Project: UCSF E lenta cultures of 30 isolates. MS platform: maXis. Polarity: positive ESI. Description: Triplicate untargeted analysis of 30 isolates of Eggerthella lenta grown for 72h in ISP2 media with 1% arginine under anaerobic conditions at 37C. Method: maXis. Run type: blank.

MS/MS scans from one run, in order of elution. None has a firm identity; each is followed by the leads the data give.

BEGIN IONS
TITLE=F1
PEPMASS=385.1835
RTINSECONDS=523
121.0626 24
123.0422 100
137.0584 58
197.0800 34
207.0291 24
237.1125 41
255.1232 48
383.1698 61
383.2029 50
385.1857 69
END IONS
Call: Reads as siloxane background ion. A better scan would help confirm this.

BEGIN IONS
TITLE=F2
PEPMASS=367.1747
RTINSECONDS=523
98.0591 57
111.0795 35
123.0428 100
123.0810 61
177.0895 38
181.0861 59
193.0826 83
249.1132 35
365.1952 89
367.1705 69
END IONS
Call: Small ions: 123.0810 C8H11O+. No confident formula. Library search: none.

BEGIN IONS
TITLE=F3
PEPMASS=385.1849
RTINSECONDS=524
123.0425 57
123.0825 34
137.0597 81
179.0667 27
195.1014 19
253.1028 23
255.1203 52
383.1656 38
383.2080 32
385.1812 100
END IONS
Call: No confident formula. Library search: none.

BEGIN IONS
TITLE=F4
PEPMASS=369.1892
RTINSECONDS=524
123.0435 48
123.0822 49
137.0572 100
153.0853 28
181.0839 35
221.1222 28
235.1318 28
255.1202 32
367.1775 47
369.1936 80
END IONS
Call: No confident formula. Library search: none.

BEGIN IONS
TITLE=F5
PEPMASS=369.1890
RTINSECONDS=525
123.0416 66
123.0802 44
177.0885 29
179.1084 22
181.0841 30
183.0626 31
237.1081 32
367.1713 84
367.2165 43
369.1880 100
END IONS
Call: No confident formula. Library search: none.

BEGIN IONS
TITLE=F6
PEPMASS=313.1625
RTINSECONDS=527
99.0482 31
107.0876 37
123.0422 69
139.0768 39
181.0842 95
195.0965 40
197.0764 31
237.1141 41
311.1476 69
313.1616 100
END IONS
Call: No confident formula. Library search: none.

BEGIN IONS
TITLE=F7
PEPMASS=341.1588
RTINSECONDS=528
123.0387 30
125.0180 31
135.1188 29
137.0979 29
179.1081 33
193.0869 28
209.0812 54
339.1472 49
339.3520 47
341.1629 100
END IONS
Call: No confident formula. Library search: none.

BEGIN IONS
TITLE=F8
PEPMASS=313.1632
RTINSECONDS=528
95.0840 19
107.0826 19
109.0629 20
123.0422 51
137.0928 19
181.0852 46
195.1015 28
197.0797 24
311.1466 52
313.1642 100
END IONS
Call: No confident formula. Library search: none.

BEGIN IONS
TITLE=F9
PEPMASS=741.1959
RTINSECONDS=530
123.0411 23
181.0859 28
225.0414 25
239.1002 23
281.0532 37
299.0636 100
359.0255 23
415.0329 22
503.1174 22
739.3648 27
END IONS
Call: No confident formula. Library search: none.

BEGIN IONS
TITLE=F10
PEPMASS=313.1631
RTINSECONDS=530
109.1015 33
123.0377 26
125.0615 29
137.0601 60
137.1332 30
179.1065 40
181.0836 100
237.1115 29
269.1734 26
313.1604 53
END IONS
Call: Losses from the precursor: CO2 to 269.1734. Small ions: 137.1332 C10H17+, 109.1015 C8H13+. No confident formula. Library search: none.

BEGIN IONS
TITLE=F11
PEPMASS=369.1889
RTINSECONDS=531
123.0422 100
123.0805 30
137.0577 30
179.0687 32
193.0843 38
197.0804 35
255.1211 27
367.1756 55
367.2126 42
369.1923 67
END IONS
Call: Tentative composition C19H29O7+. The call may need more than this one scan. Much of the strong signal is not assigned to this ion.

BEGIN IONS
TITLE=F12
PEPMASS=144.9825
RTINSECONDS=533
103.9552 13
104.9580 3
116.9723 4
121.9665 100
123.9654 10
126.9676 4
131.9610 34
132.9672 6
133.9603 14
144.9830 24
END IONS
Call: Reads as inorganic or metal-containing ion.

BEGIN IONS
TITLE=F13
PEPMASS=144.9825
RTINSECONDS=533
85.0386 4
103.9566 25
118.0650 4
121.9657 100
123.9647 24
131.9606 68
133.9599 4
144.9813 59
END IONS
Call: Reads as inorganic or metal-containing ion.

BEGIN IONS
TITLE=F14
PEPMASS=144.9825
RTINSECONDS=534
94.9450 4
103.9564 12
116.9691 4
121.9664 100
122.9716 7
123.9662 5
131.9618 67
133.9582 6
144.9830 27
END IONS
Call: Reads as inorganic or metal-containing ion.

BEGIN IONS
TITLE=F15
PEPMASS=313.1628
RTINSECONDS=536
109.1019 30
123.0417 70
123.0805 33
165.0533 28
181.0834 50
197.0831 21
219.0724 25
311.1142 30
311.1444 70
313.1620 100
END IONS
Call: Tentative composition C14H26NaO6+. The call may need more than this one scan.

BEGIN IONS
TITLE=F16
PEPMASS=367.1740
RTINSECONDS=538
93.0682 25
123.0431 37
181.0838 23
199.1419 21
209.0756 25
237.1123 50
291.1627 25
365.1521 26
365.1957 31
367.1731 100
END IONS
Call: Tentative composition C17H28NaO7+. The call may need more than this one scan.

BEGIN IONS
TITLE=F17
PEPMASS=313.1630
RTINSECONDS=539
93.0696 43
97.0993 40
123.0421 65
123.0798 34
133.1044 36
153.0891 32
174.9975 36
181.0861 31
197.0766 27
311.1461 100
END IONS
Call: Small ions: 93.0696 C7H9+. No confident formula. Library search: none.

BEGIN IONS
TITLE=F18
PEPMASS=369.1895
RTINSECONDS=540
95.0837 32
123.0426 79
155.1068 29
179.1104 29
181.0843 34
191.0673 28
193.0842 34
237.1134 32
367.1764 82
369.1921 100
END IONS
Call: No confident formula. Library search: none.

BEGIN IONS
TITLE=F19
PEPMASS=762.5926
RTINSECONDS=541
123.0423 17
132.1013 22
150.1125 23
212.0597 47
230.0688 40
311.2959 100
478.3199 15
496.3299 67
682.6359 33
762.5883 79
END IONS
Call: Losses from the precursor: SO3 to 682.6359. Small ions: 150.1125 C6H16NO3+. No confident formula. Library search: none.

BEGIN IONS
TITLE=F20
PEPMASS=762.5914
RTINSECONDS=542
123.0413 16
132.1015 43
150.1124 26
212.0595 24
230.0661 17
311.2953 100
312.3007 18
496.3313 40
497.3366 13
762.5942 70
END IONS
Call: Small ions: 150.1124 C6H16NO3+. No confident formula. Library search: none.

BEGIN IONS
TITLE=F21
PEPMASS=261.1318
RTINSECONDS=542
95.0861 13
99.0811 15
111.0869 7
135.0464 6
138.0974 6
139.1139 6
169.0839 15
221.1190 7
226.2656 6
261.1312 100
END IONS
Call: Small ions: 99.0811 C6H11O+, 95.0861 C7H11+. No confident formula. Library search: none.

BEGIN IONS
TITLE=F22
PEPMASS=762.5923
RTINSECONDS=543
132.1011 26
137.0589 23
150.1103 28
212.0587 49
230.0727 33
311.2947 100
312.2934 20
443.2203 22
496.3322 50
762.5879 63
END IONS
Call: No confident formula. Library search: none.

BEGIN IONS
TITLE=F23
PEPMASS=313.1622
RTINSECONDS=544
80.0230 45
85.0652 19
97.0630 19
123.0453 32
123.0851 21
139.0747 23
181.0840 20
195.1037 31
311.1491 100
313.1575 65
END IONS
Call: No confident formula. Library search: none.

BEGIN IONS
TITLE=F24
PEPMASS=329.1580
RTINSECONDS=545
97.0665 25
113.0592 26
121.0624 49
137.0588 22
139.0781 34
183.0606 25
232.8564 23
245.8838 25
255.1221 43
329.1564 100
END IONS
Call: Tentative composition C14H26NaO7+. This ion alone may not settle the call. Much of the strong signal is not assigned to this ion.

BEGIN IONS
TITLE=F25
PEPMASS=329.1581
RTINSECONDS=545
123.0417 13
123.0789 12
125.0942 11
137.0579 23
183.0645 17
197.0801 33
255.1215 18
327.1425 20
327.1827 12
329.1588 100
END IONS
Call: Tentative composition C14H26NaO7+. This ion alone may not settle the call.

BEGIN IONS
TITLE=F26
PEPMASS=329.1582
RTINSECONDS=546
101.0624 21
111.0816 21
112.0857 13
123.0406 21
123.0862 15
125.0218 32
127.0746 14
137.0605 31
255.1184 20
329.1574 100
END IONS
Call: Tentative composition C14H26NaO7+. This ion alone may not settle the call.

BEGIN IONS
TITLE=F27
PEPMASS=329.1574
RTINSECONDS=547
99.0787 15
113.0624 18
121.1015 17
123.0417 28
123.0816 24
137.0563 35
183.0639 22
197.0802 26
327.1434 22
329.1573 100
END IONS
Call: Tentative composition C14H26NaO7+. This ion alone may not settle the call.

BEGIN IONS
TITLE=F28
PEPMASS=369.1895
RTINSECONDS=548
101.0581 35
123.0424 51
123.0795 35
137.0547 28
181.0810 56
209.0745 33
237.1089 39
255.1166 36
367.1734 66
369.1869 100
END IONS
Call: No confident formula. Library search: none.

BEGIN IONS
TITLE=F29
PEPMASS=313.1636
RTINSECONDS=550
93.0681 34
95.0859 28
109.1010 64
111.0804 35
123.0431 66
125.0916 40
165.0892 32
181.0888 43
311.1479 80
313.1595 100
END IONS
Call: Small ions: 109.1010 C8H13+, 95.0859 C7H11+. No confident formula. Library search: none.

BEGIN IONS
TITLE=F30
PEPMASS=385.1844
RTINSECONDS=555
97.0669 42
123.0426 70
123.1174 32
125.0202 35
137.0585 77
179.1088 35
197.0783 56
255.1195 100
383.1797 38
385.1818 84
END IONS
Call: Small ions: 123.1174 C9H15+. No confident formula. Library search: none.

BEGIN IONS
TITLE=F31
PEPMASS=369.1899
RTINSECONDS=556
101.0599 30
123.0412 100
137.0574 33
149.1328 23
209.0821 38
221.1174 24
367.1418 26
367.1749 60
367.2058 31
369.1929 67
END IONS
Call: Tentative composition C19H29O7+. A better scan would help confirm this. Much of the strong signal is not assigned to this ion.

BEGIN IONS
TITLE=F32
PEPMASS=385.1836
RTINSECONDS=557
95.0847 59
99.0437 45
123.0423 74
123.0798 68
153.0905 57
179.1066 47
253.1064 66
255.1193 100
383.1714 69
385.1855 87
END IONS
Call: Reads as siloxane background ion. A better scan would help confirm this.

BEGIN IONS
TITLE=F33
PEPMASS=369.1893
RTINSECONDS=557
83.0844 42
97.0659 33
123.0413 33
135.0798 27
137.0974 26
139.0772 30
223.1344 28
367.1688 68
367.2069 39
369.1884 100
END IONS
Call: Small ions: 97.0659 C6H9O+. No confident formula. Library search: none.

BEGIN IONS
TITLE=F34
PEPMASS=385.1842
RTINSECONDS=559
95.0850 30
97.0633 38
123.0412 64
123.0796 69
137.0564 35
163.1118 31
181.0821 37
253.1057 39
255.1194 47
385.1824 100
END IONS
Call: Small ions: 95.0850 C7H11+. No confident formula. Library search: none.
